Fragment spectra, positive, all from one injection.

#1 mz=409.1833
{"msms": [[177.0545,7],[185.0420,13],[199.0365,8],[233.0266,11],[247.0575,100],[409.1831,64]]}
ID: Tentative composition C19H30NaO8+. Eluted at 4.0 min.
Peaks: 409.1831: C19H30NaO8+ precursor; 247.0575: C11H12NaO5+; 233.0266: C6H10NaO8+; 185.0420: C6H10NaO5+; 177.0545: C10H9O3+

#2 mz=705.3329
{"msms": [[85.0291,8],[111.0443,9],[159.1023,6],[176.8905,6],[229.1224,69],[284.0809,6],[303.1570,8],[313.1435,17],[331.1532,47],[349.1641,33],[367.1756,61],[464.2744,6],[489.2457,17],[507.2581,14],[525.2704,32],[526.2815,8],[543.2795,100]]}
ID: Tentative composition C33H53O16+. Eluted at 4.0 min.
Peaks: 543.2795: C27H43O11+; 525.2704: C27H41O10+; 507.2581: C27H39O9+; 367.1756: C19H27O7+; 349.1641: C19H25O6+; 331.1532: C19H23O5+; 313.1435: C19H21O4+; 229.1224: C15H17O2+; 159.1023: C8H15O3+; 111.0443: C6H7O2+; 85.0291: C4H5O2+

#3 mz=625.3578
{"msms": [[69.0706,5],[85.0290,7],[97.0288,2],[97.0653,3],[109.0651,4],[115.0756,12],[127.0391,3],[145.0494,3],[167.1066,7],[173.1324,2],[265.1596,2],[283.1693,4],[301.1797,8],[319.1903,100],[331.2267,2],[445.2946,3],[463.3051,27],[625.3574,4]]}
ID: Ion C33H53O11+, likely [M+H]+ of C33H52O11; structure open. Likely class: Steroids and steroid derivatives. Eluted at 4.1 min.
Peaks: 625.3574: C33H53O11+ precursor; 463.3051: C27H43O6+; 319.1903: C19H27O4+; 301.1797: C19H25O3+; 283.1693: C19H23O2+; 167.1066: C10H15O2+; 115.0756: C6H11O2+; 109.0651: C7H9O+; 85.0290: C4H5O2+; 69.0706: C5H9+

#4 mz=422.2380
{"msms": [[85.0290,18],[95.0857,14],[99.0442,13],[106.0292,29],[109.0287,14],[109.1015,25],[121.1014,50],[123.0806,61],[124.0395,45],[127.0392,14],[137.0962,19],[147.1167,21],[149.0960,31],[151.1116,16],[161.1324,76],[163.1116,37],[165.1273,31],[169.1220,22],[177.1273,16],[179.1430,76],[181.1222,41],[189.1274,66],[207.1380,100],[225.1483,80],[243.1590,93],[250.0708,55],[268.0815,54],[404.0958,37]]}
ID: Tentative composition C19H36NO9+. This ion alone may not settle the call. Eluted at 4.1 min.
Peaks: 243.1590: C13H23O4+; 225.1483: C13H21O3+; 207.1380: C13H19O2+; 189.1274: C13H17O+; 181.1222: C11H17O2+; 179.1430: C12H19O+; 177.1273: C12H17O+; 169.1220: C10H17O2+; 165.1273: C11H17O+; 163.1116: C11H15O+; 161.1324: C12H17+; 151.1116: C10H15O+; 149.0960: C10H13O+; 147.1167: C11H15+; 137.0962: C9H13O+; 127.0392: C6H7O3+; 124.0395: C6H6NO2+; 123.0806: C8H11O+; 121.1014: C9H13+; 109.1015: C8H13+; 109.0287: C6H5O2+; 106.0292: C6H4NO+; 99.0442: C5H7O2+; 95.0857: C7H11+; 85.0290: C4H5O2+

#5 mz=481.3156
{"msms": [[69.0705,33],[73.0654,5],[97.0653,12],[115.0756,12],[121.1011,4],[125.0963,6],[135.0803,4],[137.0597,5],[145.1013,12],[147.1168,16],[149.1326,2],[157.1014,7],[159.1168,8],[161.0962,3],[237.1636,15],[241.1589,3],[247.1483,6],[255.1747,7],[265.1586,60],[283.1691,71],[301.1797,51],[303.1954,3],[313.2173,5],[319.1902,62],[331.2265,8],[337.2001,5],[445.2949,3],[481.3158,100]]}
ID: Ion C27H45O7+, likely [M+H]+ of C27H44O7; structure open. Eluted at 4.1 min.
Peaks: 481.3158: C27H45O7+ precursor; 331.2265: C21H31O3+; 319.1902: C19H27O4+; 255.1747: C18H23O+; 247.1483: C19H19+; 241.1589: C17H21O+; 237.1636: C18H21+; 159.1168: C12H15+; 157.1014: C12H13+; 147.1168: C11H15+; 145.1013: C11H13+; 137.0597: C8H9O2+; 135.0803: C9H11O+; 125.0963: C8H13O+; 121.1011: C9H13+; 115.0756: C6H11O2+; 97.0653: C6H9O+; 73.0654: C4H9O+; 69.0705: C5H9+

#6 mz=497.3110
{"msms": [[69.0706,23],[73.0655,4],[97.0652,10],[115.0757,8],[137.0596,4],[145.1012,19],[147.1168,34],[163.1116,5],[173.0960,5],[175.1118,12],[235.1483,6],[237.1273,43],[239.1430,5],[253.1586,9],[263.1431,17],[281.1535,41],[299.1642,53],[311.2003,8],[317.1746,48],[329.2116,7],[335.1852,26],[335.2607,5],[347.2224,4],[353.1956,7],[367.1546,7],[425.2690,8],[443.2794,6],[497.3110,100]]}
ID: The ion is C27H45O8+. Possibly formed in the source. Eluted at 4.2 min.
Peaks: 497.3110: C27H45O8+ precursor; 443.2794: C27H39O5+; 425.2690: C27H37O4+; 353.1956: C19H29O6+; 347.2224: C21H31O4+; 335.1852: C19H27O5+; 263.1431: C19H19O+; 253.1586: C18H21O+; 239.1430: C17H19O+; 237.1273: C17H17O+; 235.1483: C18H19+; 175.1118: C12H15O+; 173.0960: C12H13O+; 163.1116: C11H15O+; 147.1168: C11H15+; 145.1012: C11H13+; 137.0596: C8H9O2+; 115.0757: C6H11O2+; 97.0652: C6H9O+; 73.0655: C4H9O+; 69.0706: C5H9+

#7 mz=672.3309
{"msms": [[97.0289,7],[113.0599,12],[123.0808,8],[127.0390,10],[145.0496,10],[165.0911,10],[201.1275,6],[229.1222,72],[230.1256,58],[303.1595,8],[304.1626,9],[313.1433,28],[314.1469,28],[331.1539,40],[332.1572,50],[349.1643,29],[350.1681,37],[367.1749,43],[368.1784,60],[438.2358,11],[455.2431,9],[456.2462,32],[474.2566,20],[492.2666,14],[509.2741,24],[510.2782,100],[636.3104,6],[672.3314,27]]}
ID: The ion is C33H51O14+. The selected precursor is its M+1 isotope peak. Eluted at 4.2 min.

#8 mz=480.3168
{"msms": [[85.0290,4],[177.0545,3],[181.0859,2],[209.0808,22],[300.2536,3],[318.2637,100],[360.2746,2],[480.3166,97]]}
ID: Ion C23H46NO9+, likely [M+H]+ of C23H45NO9; structure open. Likely class: Fatty Acyls. Eluted at 4.2 min.
Peaks: 480.3166: C23H46NO9+ precursor; 318.2637: C17H36NO4+; 209.0808: C11H13O4+

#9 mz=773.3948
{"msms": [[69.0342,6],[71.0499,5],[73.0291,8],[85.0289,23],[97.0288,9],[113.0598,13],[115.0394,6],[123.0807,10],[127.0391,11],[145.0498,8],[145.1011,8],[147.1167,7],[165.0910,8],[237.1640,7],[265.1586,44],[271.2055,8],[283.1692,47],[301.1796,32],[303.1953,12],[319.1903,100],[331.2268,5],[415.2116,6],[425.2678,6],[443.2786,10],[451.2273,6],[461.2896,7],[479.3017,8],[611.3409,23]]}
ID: Tentative composition C38H61O16+. Eluted at 4.2 min.
Peaks: 479.3017: C27H43O7+; 461.2896: C27H41O6+; 443.2786: C27H39O5+; 425.2678: C27H37O4+; 415.2116: C24H31O6+; 331.2268: C21H31O3+; 319.1903: C19H27O4+; 303.1953: C19H27O3+; 301.1796: C19H25O3+; 283.1692: C19H23O2+; 271.2055: C19H27O+; 265.1586: C19H21O+; 237.1640: C18H21+; 165.0910: C10H13O2+; 147.1167: C11H15+; 145.1011: C11H13+; 145.0498: C6H9O4+; 127.0391: C6H7O3+; 123.0807: C8H11O+; 115.0394: C5H7O3+; 113.0598: C6H9O2+; 97.0288: C5H5O2+; 85.0289: C4H5O2+; 73.0291: C3H5O2+; 71.0499: C4H7O+; 69.0342: C4H5O+

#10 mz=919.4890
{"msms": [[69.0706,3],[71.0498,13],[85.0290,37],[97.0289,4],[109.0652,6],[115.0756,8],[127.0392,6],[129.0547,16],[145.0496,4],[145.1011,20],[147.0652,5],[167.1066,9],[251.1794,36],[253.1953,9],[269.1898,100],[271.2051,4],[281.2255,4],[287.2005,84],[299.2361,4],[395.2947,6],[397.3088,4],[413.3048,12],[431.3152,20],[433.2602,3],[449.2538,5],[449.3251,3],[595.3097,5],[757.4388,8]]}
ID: Tentative composition C45H75O19+. Likely class: Steroids and steroid derivatives. Eluted at 4.4 min.
Peaks: 757.4388: C39H65O14+; 449.2538: C25H37O7+; 431.3152: C27H43O4+; 413.3048: C27H41O3+; 395.2947: C27H39O2+; 287.2005: C19H27O2+; 269.1898: C19H25O+; 253.1953: C19H25+; 251.1794: C19H23+; 167.1066: C10H15O2+; 147.0652: C6H11O4+; 145.1011: C11H13+; 145.0496: C6H9O4+; 129.0547: C6H9O3+; 127.0392: C6H7O3+; 115.0756: C6H11O2+; 109.0652: C7H9O+; 85.0290: C4H5O2+; 71.0498: C4H7O+
Structure candidates for C45H74O19 [M+H]+, most likely first: CC(CCC1(O)OC2CC3C4CC=C5CC(O)CC(OC6OC(CO)C(O)C(O)C6O)C5(C)C4CCC3(C)C2C1C)COC1OC(CO)C(O)C(O)C1OC1OC(C)C(O)C(O)C1O 0.15; CC(CCC1(O)OC2CC3C4CC=C5CC(OC6OC(CO)C(O)C(O)C6O)CC(O)C5(C)C4CCC3(C)C2C1C)COC1OC(CO)C(O)C(O)C1OC1OC(C)C(O)C(O)C1O 0.05; other 0.80

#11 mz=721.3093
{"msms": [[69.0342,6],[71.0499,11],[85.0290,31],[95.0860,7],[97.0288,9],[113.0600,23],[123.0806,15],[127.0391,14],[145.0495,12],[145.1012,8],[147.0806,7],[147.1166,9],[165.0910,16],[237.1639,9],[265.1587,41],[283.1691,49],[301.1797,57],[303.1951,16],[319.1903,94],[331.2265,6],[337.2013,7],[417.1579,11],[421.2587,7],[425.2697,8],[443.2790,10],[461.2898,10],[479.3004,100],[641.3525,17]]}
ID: Neutral losses: SO3 to 641.3525. Low-mass fragments fit 165.0910 C10H13O2+, 147.1166 C11H15+, 145.1012 C11H13+, 145.0495 C6H9O4+, 127.0391 C6H7O3+, 123.0806 C8H11O+, 113.0600 C6H9O2+, 97.0288 C5H5O2+, 95.0860 C7H11+. Formula candidates: C38H49N4O6S2+ (91% of fragment height). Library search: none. Eluted at 4.4 min.

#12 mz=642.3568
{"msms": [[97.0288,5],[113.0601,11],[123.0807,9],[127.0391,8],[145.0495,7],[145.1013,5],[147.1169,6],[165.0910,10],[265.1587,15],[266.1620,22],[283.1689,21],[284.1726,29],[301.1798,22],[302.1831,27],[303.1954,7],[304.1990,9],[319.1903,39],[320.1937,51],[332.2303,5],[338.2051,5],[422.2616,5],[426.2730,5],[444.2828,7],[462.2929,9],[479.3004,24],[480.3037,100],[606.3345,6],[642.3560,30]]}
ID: The ion is C33H53O12+. The selected precursor is its M+1 isotope peak. Eluted at 4.4 min.

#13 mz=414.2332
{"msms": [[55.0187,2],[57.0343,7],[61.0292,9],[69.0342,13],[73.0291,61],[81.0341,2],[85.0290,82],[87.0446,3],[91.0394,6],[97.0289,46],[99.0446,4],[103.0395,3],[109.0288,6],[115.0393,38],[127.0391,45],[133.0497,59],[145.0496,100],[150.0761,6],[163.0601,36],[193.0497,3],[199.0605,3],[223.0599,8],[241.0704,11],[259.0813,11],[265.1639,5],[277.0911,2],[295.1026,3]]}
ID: [M+NH4]+ of C17H32O10; a weak lead is hexyl 6-O-pentopyranosylhexopyranoside, CCCCCCOC1OC(COC2OCC(O)C(O)C2O)C(O)C(O)C1O or something close to it. Likely class: Fatty Acyls. Eluted at 4.4 min.
Peaks: 265.1639: C12H25O6+; 223.0599: C11H11O5+; 163.0601: C6H11O5+; 150.0761: C5H12NO4+; 145.0496: C6H9O4+; 133.0497: C5H9O4+; 127.0391: C6H7O3+; 115.0393: C5H7O3+; 109.0288: C6H5O2+; 97.0289: C5H5O2+; 91.0394: C3H7O3+; 85.0290: C4H5O2+; 73.0291: C3H5O2+; 69.0342: C4H5O+; 61.0292: C2H5O2+; 57.0343: C3H5O+
Structure candidates for C17H32O10 [M+NH4]+, most likely first: hexyl 6-O-pentopyranosylhexopyranoside, CCCCCCOC1OC(COC2OCC(O)C(O)C2O)C(O)C(O)C1O 0.42; 1-Hexanol arabinosylglucoside, CCCCCCOC1OC(COC2OC(CO)C(O)C2O)C(O)C(O)C1O 0.09; other 0.49

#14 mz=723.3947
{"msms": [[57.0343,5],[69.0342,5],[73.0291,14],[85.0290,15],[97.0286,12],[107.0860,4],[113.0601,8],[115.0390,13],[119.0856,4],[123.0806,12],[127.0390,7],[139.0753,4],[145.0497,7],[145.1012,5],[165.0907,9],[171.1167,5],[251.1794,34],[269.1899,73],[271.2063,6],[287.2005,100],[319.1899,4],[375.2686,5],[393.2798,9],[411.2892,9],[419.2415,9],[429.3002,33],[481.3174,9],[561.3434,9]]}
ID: Ion C38H59O13+, likely [M+H]+ of C38H58O13; structure open. Eluted at 4.6 min.
Peaks: 561.3434: C32H49O8+; 481.3174: C27H45O7+; 429.3002: C27H41O4+; 411.2892: C27H39O3+; 393.2798: C27H37O2+; 375.2686: C27H35O+; 319.1899: C19H27O4+; 287.2005: C19H27O2+; 271.2063: C19H27O+; 269.1899: C19H25O+; 251.1794: C19H23+; 171.1167: C13H15+; 165.0907: C10H13O2+; 145.1012: C11H13+; 145.0497: C6H9O4+; 139.0753: C8H11O2+; 127.0390: C6H7O3+; 123.0806: C8H11O+; 119.0856: C9H11+; 115.0390: C5H7O3+; 113.0601: C6H9O2+; 107.0860: C8H11+; 97.0286: C5H5O2+; 85.0290: C4H5O2+; 73.0291: C3H5O2+; 69.0342: C4H5O+; 57.0343: C3H5O+

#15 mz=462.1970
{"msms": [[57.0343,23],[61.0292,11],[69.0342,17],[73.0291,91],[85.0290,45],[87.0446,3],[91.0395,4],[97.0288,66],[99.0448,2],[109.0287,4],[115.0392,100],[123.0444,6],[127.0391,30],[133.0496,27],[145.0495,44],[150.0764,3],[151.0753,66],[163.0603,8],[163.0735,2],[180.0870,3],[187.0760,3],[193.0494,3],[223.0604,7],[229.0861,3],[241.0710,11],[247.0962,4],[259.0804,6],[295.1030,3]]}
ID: [M+NH4]+ of C20H28O11; a weak lead is C=CCc1ccc(O)c(OC2OC(COC3OCC(O)C(O)C3O)C(O)C(O)C2O)c1 or something close to it. Eluted at 4.7 min.
Peaks: 259.0804: C11H15O7+; 247.0962: C14H15O4+; 241.0710: C11H13O6+; 223.0604: C11H11O5+; 163.0603: C6H11O5+; 151.0753: C9H11O2+; 145.0495: C6H9O4+; 133.0496: C5H9O4+; 127.0391: C6H7O3+; 123.0444: C7H7O2+; 115.0392: C5H7O3+; 97.0288: C5H5O2+; 85.0290: C4H5O2+; 73.0291: C3H5O2+; 69.0342: C4H5O+; 61.0292: C2H5O2+; 57.0343: C3H5O+
Structure candidates for C20H28O11 [M+NH4]+, most likely first: Forsythenside L, C=CCc1ccc(OC2OC(COC3OCC(O)C(O)C3O)C(O)C(O)C2O)c(O)c1 0.11; C=CCc1ccc(O)c(OC2OC(COC3OCC(O)C(O)C3O)C(O)C(O)C2O)c1 0.11; other 0.78

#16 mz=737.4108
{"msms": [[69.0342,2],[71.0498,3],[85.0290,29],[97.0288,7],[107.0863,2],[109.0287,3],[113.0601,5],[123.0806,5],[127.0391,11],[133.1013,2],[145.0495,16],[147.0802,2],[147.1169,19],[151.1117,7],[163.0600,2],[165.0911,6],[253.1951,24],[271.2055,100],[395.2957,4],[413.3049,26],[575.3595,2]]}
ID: Ion C39H61O13+, likely [M+H]+ of C39H60O13; structure open. Likely class: Steroids and steroid derivatives. Eluted at 4.8 min.
Peaks: 413.3049: C27H41O3+; 271.2055: C19H27O+; 253.1951: C19H25+; 165.0911: C10H13O2+; 151.1117: C10H15O+; 147.1169: C11H15+; 145.0495: C6H9O4+; 127.0391: C6H7O3+; 123.0806: C8H11O+; 113.0601: C6H9O2+; 97.0288: C5H5O2+; 85.0290: C4H5O2+

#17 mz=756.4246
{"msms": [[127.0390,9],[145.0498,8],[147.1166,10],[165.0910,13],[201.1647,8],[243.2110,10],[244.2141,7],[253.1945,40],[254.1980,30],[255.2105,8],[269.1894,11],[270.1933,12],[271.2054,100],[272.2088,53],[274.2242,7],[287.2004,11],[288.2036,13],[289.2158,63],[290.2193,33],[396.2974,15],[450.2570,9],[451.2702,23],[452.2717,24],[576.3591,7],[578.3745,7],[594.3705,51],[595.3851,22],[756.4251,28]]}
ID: The ion is C39H63O14+. Likely class: Steroids and steroid derivatives. The selected precursor is its M+1 isotope peak. Eluted at 4.8 min.

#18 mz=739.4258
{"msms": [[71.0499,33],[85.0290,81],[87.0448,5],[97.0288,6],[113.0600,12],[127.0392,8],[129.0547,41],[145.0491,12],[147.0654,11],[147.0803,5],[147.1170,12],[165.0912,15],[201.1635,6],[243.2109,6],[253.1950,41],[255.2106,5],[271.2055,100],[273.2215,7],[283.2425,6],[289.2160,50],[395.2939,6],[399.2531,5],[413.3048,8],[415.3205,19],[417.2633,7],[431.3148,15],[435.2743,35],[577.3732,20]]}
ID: The ion is C39H63O13+. Likely class: Steroids and steroid derivatives. This scan alone may not settle the call. Eluted at 4.8 min.
Peaks: 577.3732: C33H53O8+; 435.2743: C25H39O6+; 431.3148: C27H43O4+; 417.2633: C25H37O5+; 415.3205: C27H43O3+; 413.3048: C27H41O3+; 399.2531: C25H35O4+; 395.2939: C27H39O2+; 289.2160: C19H29O2+; 283.2425: C21H31+; 273.2215: C19H29O+; 271.2055: C19H27O+; 255.2106: C19H27+; 253.1950: C19H25+; 243.2109: C18H27+; 201.1635: C15H21+; 165.0912: C10H13O2+; 147.1170: C11H15+; 147.0803: C10H11O+; 147.0654: C6H11O4+; 145.0491: C6H9O4+; 129.0547: C6H9O3+; 127.0392: C6H7O3+; 113.0600: C6H9O2+; 97.0288: C5H5O2+; 87.0448: C4H7O2+; 85.0290: C4H5O2+; 71.0499: C4H7O+

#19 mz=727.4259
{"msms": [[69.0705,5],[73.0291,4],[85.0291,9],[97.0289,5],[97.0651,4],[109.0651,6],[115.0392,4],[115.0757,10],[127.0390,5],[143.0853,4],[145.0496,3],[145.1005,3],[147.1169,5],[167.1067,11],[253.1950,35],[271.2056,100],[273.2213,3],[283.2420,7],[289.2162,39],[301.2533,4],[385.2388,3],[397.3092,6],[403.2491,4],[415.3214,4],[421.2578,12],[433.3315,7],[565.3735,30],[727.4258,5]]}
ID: Ion C38H63O13+, likely [M+H]+ of C38H62O13; structure open. Likely class: Steroids and steroid derivatives. Eluted at 4.8 min.
Peaks: 727.4258: C38H63O13+ precursor; 565.3735: C32H53O8+; 433.3315: C27H45O4+; 421.2578: C24H37O6+; 415.3214: C27H43O3+; 403.2491: C24H35O5+; 397.3092: C27H41O2+; 301.2533: C21H33O+; 289.2162: C19H29O2+; 283.2420: C21H31+; 271.2056: C19H27O+; 253.1950: C19H25+; 167.1067: C10H15O2+; 147.1169: C11H15+; 143.0853: C11H11+; 127.0390: C6H7O3+; 115.0757: C6H11O2+; 109.0651: C7H9O+; 97.0289: C5H5O2+; 85.0291: C4H5O2+; 73.0291: C3H5O2+; 69.0705: C5H9+

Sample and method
Organism or sample type: Rohdea japonica
Acquired on: Orbitrap Fusion
Setting: botanical garden, adult live plants
Material: leaf
Dataset: UM Matthaei botanical garden & Herbarium
Tags: Plant peptides
